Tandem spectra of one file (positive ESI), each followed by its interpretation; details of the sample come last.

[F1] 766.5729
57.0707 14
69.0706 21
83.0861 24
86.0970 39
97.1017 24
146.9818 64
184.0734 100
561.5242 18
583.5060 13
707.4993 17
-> Best ion formula, uncertain: C44H81NO7P+. (p = 0.79). RT 68.4 min.

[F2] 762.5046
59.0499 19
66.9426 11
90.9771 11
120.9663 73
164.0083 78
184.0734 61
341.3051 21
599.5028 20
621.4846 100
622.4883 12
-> Composition C41H74NNaO8P+; not identified further. (p = 0.93). RT 70.4 min.

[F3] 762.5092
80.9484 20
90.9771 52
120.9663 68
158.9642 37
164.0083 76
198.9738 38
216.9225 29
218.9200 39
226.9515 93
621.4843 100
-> No confident formula. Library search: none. RT 73.1 min.

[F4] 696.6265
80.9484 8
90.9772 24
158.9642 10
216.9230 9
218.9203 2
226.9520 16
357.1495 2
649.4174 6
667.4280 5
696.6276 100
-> Likely inorganic or metal-containing ion. (p = 0.80). RT 73.6 min.

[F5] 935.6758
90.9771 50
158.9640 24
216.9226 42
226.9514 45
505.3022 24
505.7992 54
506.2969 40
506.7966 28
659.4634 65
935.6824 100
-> No confident formula. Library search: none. RT 73.2 min.

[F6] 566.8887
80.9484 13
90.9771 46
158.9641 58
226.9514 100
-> Likely inorganic or metal-containing ion. (p = 0.80). RT 73.5 min.

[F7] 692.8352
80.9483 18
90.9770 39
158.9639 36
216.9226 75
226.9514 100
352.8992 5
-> Likely inorganic or metal-containing ion. (p = 0.80). RT 74.1 min.

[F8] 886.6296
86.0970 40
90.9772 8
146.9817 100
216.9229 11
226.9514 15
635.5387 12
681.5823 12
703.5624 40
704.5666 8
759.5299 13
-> Probably PC 42:5, C50H90NO8P, as [M+Na]+. (p = 0.75). RT 71.4 min.

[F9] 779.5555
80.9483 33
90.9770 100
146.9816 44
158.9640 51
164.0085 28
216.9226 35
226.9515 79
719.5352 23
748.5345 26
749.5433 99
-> Neutral losses: C2H4O2 to 719.5352. No confident formula. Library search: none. RT 75.0 min.

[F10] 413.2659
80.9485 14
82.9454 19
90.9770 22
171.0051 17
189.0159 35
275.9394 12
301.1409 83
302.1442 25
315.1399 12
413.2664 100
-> Composition C24H38NaO4+; not identified further. RT 74.0 min.

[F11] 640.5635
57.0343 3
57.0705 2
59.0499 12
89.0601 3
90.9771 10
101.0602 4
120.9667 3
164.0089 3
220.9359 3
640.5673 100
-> Low-mass fragments fit 101.0602 C5H9O2+, 89.0601 C4H9O2+, 57.0705 C4H9+. Commonly read as 89.0601 (polyethylene glycol unit), though other structures fit. No confident formula. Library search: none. RT 69.7 min.

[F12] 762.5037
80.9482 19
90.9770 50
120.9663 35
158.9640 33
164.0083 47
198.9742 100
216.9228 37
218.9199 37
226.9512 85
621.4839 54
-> Best ion formula, uncertain: C41H74NNaO8P+. Much of the strong signal is not assigned to this ion. RT 74.6 min.

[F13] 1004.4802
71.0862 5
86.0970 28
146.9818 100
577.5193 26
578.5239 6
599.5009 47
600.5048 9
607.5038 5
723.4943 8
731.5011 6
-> Low-mass fragments fit 86.0970 C5H12N+, 71.0862 C5H11+. No confident formula. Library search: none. RT 68.9 min.

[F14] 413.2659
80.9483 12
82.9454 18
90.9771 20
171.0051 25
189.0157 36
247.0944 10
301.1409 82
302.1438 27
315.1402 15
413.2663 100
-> Composition C24H38NaO4+; not identified further. RT 77.4 min.

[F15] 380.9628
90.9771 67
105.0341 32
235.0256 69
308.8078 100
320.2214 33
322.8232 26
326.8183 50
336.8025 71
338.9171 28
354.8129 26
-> Likely inorganic or metal-containing ion. (p = 0.80). RT 75.8 min.

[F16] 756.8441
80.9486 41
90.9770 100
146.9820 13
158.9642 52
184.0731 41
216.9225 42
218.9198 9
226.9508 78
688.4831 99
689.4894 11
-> No confident formula. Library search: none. RT 74.8 min.

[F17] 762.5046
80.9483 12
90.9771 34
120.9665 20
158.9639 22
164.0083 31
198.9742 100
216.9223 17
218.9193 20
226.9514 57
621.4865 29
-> Neutral losses: C2H8NO4P to 621.4865. Best ion formula, uncertain: C41H74NNaO8P+. RT 75.1 min.

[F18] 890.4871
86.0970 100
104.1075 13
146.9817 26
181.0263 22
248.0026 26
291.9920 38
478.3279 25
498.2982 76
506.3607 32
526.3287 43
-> Low-mass fragments fit 104.1075 C5H14NO+, 86.0970 C5H12N+. No confident formula. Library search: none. RT 66.8 min.

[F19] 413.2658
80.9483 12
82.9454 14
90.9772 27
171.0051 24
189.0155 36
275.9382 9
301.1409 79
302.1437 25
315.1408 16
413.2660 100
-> Composition C24H38NaO4+; not identified further. RT 74.8 min.

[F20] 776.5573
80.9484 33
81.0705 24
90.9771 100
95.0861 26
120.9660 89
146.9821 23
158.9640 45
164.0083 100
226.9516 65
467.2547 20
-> Low-mass fragments fit 95.0861 C7H11+, 81.0705 C6H9+. No confident formula. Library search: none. RT 76.7 min.

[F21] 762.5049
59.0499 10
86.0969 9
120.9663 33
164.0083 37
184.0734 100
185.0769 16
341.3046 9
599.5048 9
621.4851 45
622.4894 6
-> Best ion formula, uncertain: C41H74NNaO8P+. Class: Glycerophospholipids. (p = 0.74). RT 69.7 min.

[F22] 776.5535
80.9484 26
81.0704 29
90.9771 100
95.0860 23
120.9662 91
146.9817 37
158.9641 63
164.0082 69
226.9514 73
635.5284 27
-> Low-mass fragments fit 95.0860 C7H11+, 81.0704 C6H9+. No confident formula. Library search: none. RT 75.9 min.

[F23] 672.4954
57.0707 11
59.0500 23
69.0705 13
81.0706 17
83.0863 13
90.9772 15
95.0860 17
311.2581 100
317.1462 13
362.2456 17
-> Tentatively the lipid PE O-32:3 (C37H70NO7P, [M+H]+). (p = 0.54). RT 66.9 min.

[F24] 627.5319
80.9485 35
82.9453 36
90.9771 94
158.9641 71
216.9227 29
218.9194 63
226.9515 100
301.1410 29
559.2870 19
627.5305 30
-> Likely inorganic or metal-containing ion. (p = 0.80). RT 73.8 min.

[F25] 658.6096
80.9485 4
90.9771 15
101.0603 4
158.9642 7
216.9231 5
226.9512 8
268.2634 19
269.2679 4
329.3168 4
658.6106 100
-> Likely inorganic or metal-containing ion. (p = 0.80). RT 75.0 min.

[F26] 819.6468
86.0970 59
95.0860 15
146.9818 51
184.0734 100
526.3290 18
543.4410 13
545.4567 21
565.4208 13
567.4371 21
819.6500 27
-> Low-mass fragments fit 95.0860 C7H11+, 86.0970 C5H12N+. No confident formula. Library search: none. RT 66.9 min.

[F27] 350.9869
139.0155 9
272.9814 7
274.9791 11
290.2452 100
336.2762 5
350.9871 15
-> Best ion formula, uncertain: C9H18Cl3NaO4P+. The selected precursor is its M+2 isotope peak. RT 74.2 min.

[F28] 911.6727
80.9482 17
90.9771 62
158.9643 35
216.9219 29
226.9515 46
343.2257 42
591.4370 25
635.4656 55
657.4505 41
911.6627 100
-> No confident formula. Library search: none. RT 74.0 min.

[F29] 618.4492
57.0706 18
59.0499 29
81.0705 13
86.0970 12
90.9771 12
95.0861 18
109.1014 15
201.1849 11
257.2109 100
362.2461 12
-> Composition C33H65NO7P+; not identified further. Class: Glycerophospholipids. (p = 0.94). RT 66.1 min.

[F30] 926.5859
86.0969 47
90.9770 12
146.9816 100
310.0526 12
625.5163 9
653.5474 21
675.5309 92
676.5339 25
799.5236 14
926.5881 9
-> Low-mass fragments fit 86.0969 C5H12N+. No confident formula. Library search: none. RT 69.6 min.

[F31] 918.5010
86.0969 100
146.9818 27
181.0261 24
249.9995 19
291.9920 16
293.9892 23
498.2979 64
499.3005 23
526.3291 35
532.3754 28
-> Low-mass fragments fit 86.0969 C5H12N+. No confident formula. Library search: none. RT 67.3 min.

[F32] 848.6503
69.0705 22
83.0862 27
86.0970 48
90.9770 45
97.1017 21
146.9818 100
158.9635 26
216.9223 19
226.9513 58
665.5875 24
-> Low-mass fragments fit 86.0970 C5H12N+, 83.0862 C6H11+, 69.0705 C5H9+. No confident formula. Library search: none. RT 73.6 min.

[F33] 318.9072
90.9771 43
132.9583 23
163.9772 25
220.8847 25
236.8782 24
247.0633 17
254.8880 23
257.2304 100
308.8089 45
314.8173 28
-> Likely inorganic or metal-containing ion. (p = 0.80). RT 73.4 min.

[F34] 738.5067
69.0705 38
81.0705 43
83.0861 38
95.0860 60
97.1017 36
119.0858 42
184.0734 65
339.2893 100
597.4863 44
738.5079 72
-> Composition C41H73NO8P+; not identified further. Class: Glycerophospholipids. (p = 0.93). RT 67.1 min.

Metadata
Organism: Vulcanidas insolatus
Instrument: Q Exactive
Preparation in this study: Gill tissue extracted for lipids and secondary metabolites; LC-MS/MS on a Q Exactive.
Material: gill tissue
Dataset: Bathymodiolus comp
